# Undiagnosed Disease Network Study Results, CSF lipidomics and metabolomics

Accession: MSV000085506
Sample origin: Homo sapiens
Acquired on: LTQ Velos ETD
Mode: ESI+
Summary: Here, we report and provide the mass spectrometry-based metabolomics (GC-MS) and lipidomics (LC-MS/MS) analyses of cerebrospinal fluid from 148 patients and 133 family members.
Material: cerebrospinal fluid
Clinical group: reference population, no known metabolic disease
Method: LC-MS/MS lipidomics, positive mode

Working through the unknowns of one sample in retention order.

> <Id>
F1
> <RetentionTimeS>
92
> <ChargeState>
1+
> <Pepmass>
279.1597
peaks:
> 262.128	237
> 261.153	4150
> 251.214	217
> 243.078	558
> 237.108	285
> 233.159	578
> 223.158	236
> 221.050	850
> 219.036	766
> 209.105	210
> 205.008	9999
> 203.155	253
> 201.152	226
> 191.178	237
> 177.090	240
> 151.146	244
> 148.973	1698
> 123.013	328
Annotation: Ion formula probably C16H23O4+. Some main peaks are unassigned, so the spectrum may be mixed.

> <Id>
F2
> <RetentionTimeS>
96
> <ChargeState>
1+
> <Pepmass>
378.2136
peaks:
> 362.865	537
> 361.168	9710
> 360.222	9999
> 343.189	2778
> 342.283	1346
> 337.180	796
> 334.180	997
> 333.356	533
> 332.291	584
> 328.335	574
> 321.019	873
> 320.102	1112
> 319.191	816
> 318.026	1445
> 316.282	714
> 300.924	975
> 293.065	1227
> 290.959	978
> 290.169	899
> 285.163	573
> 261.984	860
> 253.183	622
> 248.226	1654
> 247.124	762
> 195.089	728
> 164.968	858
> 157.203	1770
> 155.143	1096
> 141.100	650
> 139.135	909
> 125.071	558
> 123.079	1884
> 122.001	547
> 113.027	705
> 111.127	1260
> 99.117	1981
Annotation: Ion formula probably C17H32NO8+. This scan alone may not settle the call. Some main peaks are unassigned, so the spectrum may be mixed.

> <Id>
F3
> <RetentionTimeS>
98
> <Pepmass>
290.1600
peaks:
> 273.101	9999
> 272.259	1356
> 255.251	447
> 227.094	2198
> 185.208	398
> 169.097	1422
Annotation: Composition C13H24NO6+; not identified further. This scan alone may not settle the call. Some main peaks are unassigned, so the spectrum may be mixed.

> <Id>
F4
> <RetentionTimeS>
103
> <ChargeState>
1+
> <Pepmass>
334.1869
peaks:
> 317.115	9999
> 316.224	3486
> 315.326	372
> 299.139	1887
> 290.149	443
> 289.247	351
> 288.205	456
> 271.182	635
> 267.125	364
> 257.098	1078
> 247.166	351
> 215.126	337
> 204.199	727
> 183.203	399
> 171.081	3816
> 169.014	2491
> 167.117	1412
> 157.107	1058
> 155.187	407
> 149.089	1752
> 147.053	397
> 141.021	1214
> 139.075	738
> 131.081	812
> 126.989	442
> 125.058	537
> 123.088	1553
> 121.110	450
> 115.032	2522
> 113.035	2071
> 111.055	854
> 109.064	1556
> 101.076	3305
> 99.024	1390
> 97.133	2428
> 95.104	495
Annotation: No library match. No confident formula. By mass alone: 113.035 C4H5N2O2+, 111.055 C5H7N2O+.

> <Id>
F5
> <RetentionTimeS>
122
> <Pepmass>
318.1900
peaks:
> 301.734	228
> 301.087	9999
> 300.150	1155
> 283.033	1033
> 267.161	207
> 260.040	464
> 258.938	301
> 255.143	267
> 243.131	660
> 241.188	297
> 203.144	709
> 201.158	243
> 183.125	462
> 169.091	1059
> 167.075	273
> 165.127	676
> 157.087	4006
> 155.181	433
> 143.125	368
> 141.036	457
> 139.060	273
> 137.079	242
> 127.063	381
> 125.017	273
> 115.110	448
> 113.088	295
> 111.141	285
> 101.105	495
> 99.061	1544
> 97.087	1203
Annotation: Composition C15H28NO6+; not identified further. This scan alone may not settle the call. Some main peaks are unassigned, so the spectrum may be mixed.

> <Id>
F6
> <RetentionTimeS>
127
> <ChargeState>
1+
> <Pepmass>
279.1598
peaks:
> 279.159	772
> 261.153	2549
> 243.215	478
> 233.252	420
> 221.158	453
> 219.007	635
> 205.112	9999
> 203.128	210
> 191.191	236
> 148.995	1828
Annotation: Composition C16H23O4+; not identified further. This scan alone may not settle the call. Some main peaks are unassigned, so the spectrum may be mixed.

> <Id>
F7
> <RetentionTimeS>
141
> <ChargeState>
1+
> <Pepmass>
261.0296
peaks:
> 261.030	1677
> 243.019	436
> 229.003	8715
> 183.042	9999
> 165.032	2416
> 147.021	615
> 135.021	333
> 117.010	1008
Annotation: Likely metal adduct ion. (p = 0.72)

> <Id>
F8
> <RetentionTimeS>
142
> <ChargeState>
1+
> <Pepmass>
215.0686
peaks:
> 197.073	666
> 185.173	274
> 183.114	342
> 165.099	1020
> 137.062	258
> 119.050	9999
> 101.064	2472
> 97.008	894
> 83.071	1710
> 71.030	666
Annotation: Ion formula probably C11H12NaO3+. This scan alone may not settle the call. (p = 0.73).
Peak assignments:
- 119.050 C8H7O+ (loss of C3H5NaO2)

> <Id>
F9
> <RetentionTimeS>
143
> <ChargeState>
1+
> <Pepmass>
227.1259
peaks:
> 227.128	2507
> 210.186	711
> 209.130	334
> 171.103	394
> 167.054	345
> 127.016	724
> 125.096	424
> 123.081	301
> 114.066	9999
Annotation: Possibly a dimer of the ion at 114.066. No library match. Tentative formulas, best first: C8H15N6O2+ (score 0.10, explains 39%). By mass alone: 114.066 C4H8N3O+.

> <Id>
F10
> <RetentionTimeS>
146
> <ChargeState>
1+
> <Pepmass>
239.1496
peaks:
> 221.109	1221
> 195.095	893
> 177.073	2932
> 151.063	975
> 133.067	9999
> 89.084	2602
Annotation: Composition C10H23O6+; not identified further. This scan alone may not settle the call. Some main peaks are unassigned, so the spectrum may be mixed.

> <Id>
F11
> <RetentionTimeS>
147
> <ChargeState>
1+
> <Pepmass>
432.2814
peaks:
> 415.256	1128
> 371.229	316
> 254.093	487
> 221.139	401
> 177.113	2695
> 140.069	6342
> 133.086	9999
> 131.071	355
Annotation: [M+NH4]+ of C18H38O10, probably Nonaethylene glycol, OCCOCCOCCOCCOCCOCCOCCOCCOCCO. Class: Organooxygen compounds. (p = 0.88).
Possible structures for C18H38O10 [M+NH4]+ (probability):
- Nonaethylene glycol, OCCOCCOCCOCCOCCOCCOCCOCCOCCO 0.88
- not listed 0.12
Peak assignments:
- 415.256 C18H39O10+ (loss of NH3)
- 221.139 C10H21O5+ (piece *CCOCCOCCOCCOCCO)
- 177.113 C8H17O4+ (piece *CCOCCOCCOCCO)
- 133.086 C6H13O3+ (piece *CCOCCOCCO)

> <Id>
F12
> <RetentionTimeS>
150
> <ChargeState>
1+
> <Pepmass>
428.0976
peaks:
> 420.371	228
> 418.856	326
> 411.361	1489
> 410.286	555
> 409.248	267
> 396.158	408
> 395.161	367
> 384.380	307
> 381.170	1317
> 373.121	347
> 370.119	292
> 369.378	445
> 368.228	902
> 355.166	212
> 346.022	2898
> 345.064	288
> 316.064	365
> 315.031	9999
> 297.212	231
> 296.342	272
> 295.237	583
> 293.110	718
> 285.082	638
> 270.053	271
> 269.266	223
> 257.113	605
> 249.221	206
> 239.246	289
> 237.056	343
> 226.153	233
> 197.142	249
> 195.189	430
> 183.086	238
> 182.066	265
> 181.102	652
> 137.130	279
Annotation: Ion formula probably C21H23BrN3O2+. This scan alone may not settle the call. Some main peaks are unassigned, so the spectrum may be mixed.

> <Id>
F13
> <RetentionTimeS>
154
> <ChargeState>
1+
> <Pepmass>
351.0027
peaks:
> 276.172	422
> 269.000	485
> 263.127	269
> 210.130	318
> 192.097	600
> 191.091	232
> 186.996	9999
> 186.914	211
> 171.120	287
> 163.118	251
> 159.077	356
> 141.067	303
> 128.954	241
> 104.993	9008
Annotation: Reads as salt cluster ion (C8H12O8Na5+). (p = 0.97)

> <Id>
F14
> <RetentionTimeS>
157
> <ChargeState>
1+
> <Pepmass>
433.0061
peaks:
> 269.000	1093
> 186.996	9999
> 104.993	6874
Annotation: Reads as salt cluster ion (C10H15O10Na6+). (p = 0.87)

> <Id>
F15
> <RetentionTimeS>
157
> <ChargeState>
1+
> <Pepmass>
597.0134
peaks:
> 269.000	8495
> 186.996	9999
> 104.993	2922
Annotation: Reads as salt cluster ion (C14H21O14Na8+). (p = 0.94)

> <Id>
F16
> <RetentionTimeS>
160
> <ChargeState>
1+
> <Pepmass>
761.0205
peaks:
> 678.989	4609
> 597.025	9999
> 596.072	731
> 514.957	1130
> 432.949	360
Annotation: Reads as salt cluster ion (C18H27O18Na10+). This scan alone may not settle the call. (p = 0.84)
